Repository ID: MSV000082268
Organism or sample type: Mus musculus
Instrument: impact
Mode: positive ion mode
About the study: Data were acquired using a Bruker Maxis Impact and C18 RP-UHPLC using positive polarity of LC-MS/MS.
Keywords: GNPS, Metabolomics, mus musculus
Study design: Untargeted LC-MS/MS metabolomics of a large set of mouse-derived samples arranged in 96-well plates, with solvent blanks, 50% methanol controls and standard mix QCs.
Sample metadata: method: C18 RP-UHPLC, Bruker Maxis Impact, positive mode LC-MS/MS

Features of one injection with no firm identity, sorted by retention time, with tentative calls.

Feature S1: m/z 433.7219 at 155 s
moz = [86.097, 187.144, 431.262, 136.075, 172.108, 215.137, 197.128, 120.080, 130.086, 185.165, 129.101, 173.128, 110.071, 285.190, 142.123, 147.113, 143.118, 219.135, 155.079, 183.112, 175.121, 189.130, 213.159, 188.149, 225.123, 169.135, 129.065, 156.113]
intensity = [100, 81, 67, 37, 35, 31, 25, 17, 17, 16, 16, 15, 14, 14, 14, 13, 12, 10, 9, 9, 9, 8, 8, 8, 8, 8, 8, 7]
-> By mass alone: 172.108 C7H14N3O2+, 156.113 C7H14N3O+, 142.123 C8H16NO+, 86.097 C5H12N+.

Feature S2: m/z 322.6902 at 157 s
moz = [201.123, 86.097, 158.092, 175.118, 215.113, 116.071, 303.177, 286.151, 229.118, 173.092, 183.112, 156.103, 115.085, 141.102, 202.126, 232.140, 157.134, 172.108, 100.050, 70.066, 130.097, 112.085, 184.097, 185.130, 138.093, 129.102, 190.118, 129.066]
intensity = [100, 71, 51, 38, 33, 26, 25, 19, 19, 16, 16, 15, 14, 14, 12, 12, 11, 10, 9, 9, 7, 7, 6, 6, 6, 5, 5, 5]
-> By mass alone: 116.071 C5H10NO2+, 100.050 C3H6N3O+, 86.097 C5H12N+.

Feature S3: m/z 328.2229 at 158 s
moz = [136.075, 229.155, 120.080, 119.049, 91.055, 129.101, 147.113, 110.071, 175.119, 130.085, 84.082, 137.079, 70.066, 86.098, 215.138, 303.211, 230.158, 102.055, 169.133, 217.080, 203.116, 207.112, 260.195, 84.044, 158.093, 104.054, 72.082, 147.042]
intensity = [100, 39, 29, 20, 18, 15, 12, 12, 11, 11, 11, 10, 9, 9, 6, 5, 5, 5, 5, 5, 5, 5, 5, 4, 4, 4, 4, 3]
assignment = ["", "C11H21N2O3+ (loss of C5H9NO)", "", "C8H7O+", "C7H7+", "", "", "C5H8N3+", "", "C6H12NO2+", "C5H10N+", "", "C4H8N+", "", "", "", "", "C4H8NO2+", "C9H17N2O+", "", "", "", "", "C4H6NO+", "C6H12N3O2+", "", "", ""]
-> Ion C16H30N3O4+, likely [M+H]+ of C16H29N3O4; structure open. Confidence 0.96.
Ranked candidates for C16H29N3O4 [M+H]+: 15% Diprotin B, CC(C)CC(NC(=O)C1CCCN1C(=O)C(N)C(C)C)C(=O)O | 11% CCC(C)C(NC(=O)C1CCCN1C(=O)C(N)C(C)C)C(=O)O | 74% none of these

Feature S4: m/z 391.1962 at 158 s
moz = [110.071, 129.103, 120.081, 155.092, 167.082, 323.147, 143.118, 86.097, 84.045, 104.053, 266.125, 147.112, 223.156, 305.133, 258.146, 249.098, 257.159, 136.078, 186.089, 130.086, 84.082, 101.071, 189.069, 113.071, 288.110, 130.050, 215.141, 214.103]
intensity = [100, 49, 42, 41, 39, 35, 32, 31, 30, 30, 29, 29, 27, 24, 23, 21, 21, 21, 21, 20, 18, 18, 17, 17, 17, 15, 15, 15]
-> By mass alone: 167.082 C8H11N2O2+, 155.092 C6H11N4O+, 143.118 C7H15N2O+, 130.050 C5H8NO3+, 113.071 C5H9N2O+, 110.071 C5H8N3+, 101.071 C4H9N2O+, 86.097 C5H12N+, 84.045 C4H6NO+.

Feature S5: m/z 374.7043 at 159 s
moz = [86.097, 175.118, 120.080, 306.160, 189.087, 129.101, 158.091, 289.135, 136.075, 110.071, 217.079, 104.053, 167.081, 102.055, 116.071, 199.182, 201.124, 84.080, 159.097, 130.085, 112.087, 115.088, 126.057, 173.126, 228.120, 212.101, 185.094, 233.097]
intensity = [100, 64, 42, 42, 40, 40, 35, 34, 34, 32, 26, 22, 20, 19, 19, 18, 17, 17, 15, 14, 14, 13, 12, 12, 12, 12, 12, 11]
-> By mass alone: 116.071 C5H10NO2+, 112.087 C5H10N3+, 110.071 C5H8N3+, 102.055 C4H8NO2+, 86.097 C5H12N+, 84.080 C5H10N+.

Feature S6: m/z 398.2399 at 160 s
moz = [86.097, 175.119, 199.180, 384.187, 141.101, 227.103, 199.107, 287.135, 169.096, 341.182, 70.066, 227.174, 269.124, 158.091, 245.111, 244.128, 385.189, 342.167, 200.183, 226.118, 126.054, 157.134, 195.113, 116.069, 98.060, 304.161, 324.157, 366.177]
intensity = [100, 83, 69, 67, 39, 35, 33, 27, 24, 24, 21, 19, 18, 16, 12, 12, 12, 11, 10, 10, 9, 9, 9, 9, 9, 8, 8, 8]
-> Formula candidates: C18H32N5O5+, score 0.16. By mass alone: 158.091 C6H12N3O2+, 98.060 C5H8NO+, 86.097 C5H12N+.

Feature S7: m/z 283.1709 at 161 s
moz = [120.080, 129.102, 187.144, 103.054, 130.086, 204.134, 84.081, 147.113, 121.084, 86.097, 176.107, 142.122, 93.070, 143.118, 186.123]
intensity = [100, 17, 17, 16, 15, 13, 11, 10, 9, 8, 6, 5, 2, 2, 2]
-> By mass alone: 103.054 C8H7+, 86.097 C5H12N+.

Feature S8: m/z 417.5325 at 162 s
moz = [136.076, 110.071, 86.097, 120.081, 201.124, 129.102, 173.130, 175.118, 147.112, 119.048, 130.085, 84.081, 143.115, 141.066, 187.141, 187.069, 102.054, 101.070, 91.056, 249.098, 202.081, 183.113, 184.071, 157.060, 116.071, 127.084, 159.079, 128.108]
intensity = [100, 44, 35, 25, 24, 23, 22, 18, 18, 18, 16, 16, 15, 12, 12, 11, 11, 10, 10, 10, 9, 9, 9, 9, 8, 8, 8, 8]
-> By mass alone: 141.066 C6H9N2O2+, 116.071 C5H10NO2+, 86.097 C5H12N+, 84.081 C5H10N+.

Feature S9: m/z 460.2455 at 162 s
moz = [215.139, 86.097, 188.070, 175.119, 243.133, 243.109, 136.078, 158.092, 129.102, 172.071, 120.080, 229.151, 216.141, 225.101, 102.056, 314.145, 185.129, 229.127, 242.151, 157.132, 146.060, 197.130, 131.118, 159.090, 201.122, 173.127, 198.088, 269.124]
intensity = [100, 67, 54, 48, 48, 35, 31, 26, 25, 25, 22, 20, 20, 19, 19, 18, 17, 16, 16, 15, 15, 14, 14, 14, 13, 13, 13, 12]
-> By mass alone: 172.071 C6H10N3O3+, 158.092 C6H12N3O2+, 131.118 C6H15N2O+, 86.097 C5H12N+.

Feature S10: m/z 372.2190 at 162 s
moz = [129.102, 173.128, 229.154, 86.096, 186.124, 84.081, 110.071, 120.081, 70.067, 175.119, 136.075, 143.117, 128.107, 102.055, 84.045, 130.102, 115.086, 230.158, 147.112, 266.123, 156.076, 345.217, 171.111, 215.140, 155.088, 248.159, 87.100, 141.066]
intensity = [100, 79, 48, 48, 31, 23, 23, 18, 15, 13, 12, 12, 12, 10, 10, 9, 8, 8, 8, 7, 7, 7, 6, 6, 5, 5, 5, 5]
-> By mass alone: 156.076 C6H10N3O2+, 128.107 C7H14NO+, 110.071 C5H8N3+, 102.055 C4H8NO2+, 86.096 C5H12N+, 84.081 C5H10N+, 84.045 C4H6NO+.

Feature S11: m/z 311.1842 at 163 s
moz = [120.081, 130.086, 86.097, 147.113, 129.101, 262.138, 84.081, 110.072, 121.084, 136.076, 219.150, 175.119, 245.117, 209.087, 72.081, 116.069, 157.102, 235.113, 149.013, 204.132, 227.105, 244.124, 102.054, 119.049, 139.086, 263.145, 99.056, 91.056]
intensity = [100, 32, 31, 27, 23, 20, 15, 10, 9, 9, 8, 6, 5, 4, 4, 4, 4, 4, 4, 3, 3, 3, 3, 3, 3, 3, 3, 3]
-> By mass alone: 86.097 C5H12N+, 84.081 C5H10N+.

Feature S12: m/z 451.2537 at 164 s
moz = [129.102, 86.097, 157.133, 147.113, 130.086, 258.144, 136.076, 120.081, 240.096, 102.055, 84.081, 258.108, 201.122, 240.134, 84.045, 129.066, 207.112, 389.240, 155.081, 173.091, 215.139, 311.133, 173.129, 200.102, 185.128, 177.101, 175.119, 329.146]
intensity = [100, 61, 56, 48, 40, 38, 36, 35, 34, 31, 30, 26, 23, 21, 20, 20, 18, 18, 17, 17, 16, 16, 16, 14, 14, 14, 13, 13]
assignment = ["", "C5H12N+", "C8H17N2O+", "", "C6H12NO2+", "C11H20N3O4+", "", "", "", "C4H8NO2+", "C5H10N+", "C10H16N3O5+", "", "C11H18N3O3+", "", "C5H9N2O2+", "C11H15N2O2+", "", "C7H11N2O2+", "", "C10H19N2O3+", "", "C8H17N2O2+", "", "C9H17N2O2+", "", "C6H15N4O2+", "C13H21N4O6+"]
-> Best ion formula, uncertain: C22H35N4O6+. This scan alone may not settle the call. Confidence 0.65.

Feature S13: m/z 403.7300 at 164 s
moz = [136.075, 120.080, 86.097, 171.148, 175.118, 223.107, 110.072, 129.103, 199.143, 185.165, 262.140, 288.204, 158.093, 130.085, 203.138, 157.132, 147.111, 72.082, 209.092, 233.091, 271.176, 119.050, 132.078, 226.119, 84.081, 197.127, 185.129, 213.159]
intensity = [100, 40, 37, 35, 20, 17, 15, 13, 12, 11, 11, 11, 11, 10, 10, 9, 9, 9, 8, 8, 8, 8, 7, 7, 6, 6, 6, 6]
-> By mass alone: 84.081 C5H10N+.

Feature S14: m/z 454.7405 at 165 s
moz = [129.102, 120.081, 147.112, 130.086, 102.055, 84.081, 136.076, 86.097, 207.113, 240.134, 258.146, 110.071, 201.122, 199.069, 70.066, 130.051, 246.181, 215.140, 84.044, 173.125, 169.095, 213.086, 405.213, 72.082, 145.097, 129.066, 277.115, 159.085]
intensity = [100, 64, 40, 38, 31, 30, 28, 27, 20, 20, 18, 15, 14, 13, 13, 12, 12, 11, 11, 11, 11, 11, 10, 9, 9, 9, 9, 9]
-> By mass alone: 145.097 C6H13N2O2+, 130.051 C5H8NO3+, 129.066 C5H9N2O2+, 110.071 C5H8N3+, 102.055 C4H8NO2+, 86.097 C5H12N+, 84.081 C5H10N+, 84.044 C4H6NO+.

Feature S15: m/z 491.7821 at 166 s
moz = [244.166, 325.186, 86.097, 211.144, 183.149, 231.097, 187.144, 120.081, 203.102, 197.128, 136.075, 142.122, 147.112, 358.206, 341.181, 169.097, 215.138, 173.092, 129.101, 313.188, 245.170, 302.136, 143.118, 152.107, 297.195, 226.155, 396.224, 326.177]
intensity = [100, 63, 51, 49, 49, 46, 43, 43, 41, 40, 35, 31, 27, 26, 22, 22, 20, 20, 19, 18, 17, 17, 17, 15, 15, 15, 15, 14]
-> By mass alone: 173.092 C7H13N2O3+, 143.118 C7H15N2O+, 86.097 C5H12N+.

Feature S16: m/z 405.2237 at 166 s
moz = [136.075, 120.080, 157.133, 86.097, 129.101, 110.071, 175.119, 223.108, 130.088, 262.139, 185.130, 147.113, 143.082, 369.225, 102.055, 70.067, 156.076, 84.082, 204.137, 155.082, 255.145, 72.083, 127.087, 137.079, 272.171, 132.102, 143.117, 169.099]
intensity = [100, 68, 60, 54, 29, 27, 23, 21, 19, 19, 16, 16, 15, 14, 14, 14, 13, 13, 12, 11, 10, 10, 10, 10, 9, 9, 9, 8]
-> By mass alone: 157.133 C8H17N2O+, 110.071 C5H8N3+, 102.055 C4H8NO2+, 86.097 C5H12N+.

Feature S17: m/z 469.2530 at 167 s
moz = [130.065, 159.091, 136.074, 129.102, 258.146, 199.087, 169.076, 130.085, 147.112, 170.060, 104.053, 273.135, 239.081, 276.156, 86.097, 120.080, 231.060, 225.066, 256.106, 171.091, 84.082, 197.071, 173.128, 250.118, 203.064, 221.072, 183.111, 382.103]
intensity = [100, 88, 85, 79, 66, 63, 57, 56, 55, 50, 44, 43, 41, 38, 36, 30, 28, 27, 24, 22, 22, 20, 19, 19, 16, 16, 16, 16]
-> By mass alone: 171.091 C11H11N2+, 130.065 C9H8N+, 86.097 C5H12N+.

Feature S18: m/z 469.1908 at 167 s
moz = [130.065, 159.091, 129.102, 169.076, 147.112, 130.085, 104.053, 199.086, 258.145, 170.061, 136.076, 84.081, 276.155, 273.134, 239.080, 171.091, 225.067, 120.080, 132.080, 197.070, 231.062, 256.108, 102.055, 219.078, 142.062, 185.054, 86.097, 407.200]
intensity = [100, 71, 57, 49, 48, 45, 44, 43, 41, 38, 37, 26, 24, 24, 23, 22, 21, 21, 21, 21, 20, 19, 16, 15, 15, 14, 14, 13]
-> Formula candidates: C24H29N4O4S+, score 0.22. By mass alone: 171.091 C11H11N2+, 159.091 C10H11N2+, 132.080 C9H10N+, 130.065 C9H8N+, 102.055 C4H8NO2+, 86.097 C5H12N+, 84.081 C5H10N+.

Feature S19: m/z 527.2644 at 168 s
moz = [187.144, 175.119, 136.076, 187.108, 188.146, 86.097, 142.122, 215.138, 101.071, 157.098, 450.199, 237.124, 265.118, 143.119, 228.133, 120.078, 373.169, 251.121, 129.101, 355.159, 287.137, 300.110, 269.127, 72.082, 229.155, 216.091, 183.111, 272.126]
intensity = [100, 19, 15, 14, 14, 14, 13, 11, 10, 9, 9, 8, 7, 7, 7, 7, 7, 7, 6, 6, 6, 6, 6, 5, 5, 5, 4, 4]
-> By mass alone: 143.119 C7H15N2O+, 101.071 C4H9N2O+.
